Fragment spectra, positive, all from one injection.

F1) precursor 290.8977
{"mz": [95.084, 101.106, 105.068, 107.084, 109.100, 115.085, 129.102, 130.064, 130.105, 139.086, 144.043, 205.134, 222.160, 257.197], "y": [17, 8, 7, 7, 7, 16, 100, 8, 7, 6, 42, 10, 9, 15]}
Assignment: Unknown. tR 7.0 min.

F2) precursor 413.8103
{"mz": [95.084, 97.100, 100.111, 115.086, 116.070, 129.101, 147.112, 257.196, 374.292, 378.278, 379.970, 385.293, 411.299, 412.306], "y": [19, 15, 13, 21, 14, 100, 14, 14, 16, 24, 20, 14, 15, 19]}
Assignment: Low-mass fragments fit 116.070 C5H10NO2+, 115.086 C5H11N2O+, 100.111 C6H14N+, 97.100 C7H13+. tR 6.7 min.

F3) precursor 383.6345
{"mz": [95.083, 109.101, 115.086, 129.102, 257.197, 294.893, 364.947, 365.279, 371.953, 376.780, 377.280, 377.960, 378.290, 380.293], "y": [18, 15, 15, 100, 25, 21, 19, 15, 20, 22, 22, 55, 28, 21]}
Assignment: Low-mass fragments fit 115.086 C5H11N2O+. tR 6.6 min.

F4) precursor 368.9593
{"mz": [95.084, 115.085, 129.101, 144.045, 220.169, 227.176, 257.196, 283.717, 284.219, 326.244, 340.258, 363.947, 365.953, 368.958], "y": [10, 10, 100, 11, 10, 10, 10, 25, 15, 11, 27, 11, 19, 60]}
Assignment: Low-mass fragments fit 115.085 C5H11N2O+. tR 6.6 min.

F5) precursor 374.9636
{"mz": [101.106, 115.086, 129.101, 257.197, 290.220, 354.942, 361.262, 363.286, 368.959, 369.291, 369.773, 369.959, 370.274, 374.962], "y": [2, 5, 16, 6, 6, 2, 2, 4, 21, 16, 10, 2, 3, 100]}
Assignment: Low-mass fragments fit 115.086 C5H11N2O+, 101.106 C5H13N2+. tR 6.8 min.

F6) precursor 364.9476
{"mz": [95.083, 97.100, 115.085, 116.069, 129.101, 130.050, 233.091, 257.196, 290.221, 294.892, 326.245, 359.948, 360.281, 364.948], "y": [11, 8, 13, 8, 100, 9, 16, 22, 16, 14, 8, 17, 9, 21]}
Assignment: Low-mass fragments fit 116.069 C5H10NO2+, 115.085 C5H11N2O+, 97.100 C7H13+. tR 6.6 min.

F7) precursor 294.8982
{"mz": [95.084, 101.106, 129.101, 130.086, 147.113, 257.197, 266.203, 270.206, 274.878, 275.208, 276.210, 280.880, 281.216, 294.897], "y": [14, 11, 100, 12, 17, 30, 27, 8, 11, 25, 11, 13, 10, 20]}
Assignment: Unknown. tR 6.7 min.

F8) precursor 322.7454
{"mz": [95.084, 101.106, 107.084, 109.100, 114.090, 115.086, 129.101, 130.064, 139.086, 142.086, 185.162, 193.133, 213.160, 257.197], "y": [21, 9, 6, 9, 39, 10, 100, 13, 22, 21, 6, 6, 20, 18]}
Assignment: Low-mass fragments fit 115.086 C5H11N2O+, 101.106 C5H13N2+. tR 6.7 min.

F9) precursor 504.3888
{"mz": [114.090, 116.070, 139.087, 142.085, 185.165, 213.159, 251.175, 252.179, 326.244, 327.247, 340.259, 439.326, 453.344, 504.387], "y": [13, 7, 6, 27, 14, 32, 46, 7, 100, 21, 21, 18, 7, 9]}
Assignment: Low-mass fragments fit 116.070 C5H10NO2+. tR 6.9 min.

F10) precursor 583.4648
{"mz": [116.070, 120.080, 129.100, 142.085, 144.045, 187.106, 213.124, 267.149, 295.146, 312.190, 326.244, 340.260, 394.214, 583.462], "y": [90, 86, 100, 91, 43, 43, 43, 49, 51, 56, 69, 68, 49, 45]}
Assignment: Ranked ion formulas (unconfirmed): C33H63N2O6+ 0.08. Low-mass fragments fit 116.070 C5H10NO2+. tR 6.5 min.

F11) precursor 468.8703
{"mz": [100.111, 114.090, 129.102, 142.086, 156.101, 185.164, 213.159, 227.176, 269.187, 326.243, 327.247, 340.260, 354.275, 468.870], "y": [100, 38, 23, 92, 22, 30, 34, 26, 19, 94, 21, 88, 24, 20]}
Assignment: Low-mass fragments fit 100.111 C6H14N+. tR 7.0 min.

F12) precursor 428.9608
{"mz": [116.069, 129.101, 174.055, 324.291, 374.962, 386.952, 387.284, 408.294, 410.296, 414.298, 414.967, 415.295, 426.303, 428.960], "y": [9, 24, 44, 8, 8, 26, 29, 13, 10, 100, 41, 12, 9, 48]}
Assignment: Neutral losses: C2H2O to 386.952. Low-mass fragments fit 116.069 C5H10NO2+. tR 6.8 min.

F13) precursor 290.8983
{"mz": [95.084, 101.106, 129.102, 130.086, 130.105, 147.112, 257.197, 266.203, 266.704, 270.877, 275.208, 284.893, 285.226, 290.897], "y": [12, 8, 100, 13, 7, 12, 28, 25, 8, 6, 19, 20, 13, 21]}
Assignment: Unknown. tR 6.6 min.

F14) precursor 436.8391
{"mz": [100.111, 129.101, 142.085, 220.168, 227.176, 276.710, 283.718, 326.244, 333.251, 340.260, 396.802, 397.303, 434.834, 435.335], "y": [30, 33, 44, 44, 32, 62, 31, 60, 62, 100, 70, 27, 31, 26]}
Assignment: Low-mass fragments fit 100.111 C6H14N+. tR 6.6 min.

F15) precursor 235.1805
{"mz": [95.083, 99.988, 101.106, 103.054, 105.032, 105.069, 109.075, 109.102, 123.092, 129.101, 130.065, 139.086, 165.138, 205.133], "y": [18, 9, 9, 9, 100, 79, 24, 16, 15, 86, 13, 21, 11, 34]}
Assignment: Ranked ion formulas (unconfirmed): C14H23N2O+ 0.27. Low-mass fragments fit 123.092 C7H11N2+, 109.102 C8H13+, 101.106 C5H13N2+. tR 6.6 min.

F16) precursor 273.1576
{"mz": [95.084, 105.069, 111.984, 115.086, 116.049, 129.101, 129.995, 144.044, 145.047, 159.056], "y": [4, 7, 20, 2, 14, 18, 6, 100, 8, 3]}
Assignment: Likely formula C16H20N2O2 ([M+H]+, ion C16H21N2O2+). Likely class: Indoles and derivatives. tR 6.9 min.
Peaks: 105.069 C8H9+ | 116.049 C8H6N+ | 144.044 C9H6NO+
Possible structures for C16H20N2O2 [M+H]+ (probability): 2-piperidin-1-ylethyl 1H-indole-3-carboxylate, O=C(OCCN1CCCCC1)c1c[nH]c2ccccc12, p=0.12 | N-hexyl-2-(1H-indol-3-yl)-2-oxoacetamide, CCCCCCNC(=O)C(=O)c1c[nH]c2ccccc12, p=0.05 | not listed, p=0.83

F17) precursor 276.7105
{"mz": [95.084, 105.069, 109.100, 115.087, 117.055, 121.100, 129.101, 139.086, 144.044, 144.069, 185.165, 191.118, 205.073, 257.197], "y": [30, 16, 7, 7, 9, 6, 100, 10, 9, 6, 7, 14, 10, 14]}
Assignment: Unknown. tR 7.0 min.

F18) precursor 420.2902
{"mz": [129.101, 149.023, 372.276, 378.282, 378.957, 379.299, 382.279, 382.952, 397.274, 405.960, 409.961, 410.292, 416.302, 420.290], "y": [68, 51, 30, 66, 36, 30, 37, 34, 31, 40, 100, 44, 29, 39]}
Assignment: Neutral losses: C2H2O to 378.282. tR 6.8 min.

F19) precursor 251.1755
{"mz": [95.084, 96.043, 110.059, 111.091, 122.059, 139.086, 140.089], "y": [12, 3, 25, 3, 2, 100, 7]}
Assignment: Tentative composition C14H23N2O2+. tR 6.8 min.
Peaks: 95.084 C7H11+ | 110.059 C6H8NO+ | 139.086 C7H11N2O+
Possible structures for C14H22N2O2 [M+H]+ (probability): Pyrrolizixenamide D, CC(C)CCCC(=O)NC1=CC(=O)C2CCCN12, p=0.24 | Pyrrolizixenamide B, CCCCCCC(=O)NC1=CC(=O)C2CCCN12, p=0.15 | CCC(C)CCC(=O)NC1=CC(=O)C2CCCN12 (in silico), p=0.03 | not listed, p=0.58

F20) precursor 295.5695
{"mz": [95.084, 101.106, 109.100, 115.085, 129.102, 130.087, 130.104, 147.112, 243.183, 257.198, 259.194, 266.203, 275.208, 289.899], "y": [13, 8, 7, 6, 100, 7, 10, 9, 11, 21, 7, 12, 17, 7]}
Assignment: No annotation. tR 6.9 min.

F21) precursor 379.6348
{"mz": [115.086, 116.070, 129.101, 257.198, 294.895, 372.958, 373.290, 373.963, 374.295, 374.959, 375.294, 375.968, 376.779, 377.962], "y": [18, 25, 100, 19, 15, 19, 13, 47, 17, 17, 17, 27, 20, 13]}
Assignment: Low-mass fragments fit 116.070 C5H10NO2+, 115.086 C5H11N2O+. tR 6.8 min.

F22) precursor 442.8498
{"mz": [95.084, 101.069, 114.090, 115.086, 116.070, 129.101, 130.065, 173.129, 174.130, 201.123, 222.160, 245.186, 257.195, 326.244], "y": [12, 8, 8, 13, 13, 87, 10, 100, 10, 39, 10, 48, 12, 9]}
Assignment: Low-mass fragments fit 116.070 C5H10NO2+, 115.086 C5H11N2O+, 101.069 C4H9N2O+. tR 7.0 min.

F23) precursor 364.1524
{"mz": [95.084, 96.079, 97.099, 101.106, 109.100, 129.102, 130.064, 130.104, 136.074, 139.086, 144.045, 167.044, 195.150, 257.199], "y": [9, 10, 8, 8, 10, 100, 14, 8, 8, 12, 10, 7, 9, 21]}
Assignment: Low-mass fragments fit 101.106 C5H13N2+, 97.099 C7H13+. tR 7.0 min.

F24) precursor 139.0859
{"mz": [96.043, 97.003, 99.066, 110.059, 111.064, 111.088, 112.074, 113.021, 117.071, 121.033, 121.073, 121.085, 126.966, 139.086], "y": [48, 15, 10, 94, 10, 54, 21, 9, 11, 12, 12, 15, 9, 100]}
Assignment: Likely formula C7H10N2O ([M+H]+, ion C7H11N2O+). tR 6.9 min.
Peaks: 96.043 C5H6NO+ (C2H5N lost) | 110.059 C6H8NO+ (CH3N lost) | 112.074 C6H10NO+ (HCN lost) | 139.086 precursor
Possible structures for C7H10N2O [M+H]+ (probability): 3-amino-5,6,7,7a-tetrahydro-1H-pyrrolizin-1-one, NC1=CC(=O)C2CCCN12, p=0.14 | 2,7-diazaspiro[4.4]non-2-en-1-one, O=C1N=CCC12CCNC2, p=0.03 | not listed, p=0.83

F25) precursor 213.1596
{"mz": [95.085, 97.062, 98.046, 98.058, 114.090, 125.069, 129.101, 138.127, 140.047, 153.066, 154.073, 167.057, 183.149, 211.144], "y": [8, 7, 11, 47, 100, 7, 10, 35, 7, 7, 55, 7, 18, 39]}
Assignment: Ranked ion formulas (unconfirmed): C11H21N2O2+ 0.28. Neutral losses: CH2O to 183.149, C2H5NO2 to 138.127. Low-mass fragments fit 138.127 C9H16N+. tR 6.8 min.

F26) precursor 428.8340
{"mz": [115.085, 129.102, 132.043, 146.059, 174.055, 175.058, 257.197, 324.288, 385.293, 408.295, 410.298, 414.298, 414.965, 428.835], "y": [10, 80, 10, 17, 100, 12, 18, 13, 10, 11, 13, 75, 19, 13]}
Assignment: Low-mass fragments fit 115.085 C5H11N2O+. tR 6.7 min.

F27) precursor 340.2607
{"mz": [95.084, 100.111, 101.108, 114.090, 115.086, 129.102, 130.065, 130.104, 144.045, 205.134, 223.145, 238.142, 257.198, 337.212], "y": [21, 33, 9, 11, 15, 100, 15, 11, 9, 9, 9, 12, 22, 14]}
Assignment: Low-mass fragments fit 115.086 C5H11N2O+, 101.108 C5H13N2+, 100.111 C6H14N+. tR 6.9 min.

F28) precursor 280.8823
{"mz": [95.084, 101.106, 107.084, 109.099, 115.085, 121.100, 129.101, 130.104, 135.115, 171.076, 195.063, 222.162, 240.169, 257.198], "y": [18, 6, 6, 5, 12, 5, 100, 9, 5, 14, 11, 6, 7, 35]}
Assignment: Unknown. tR 6.7 min.

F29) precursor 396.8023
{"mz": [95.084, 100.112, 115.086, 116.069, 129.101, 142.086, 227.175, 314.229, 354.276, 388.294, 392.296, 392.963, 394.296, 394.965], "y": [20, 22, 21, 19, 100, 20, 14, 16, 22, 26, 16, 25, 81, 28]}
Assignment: Low-mass fragments fit 116.069 C5H10NO2+, 115.086 C5H11N2O+, 100.112 C6H14N+. tR 6.5 min.

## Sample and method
Organism or sample type: Photorhabdus or Xenorhabdus
Mass spectrometer: impact
Preparation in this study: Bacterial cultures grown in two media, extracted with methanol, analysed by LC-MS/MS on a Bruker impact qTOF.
Method: Bruker impact qTOF LC-MS/MS
Material: bacterial culture extract
Extract: methanol
Dataset: PhotoXeno Thai screen
MassIVE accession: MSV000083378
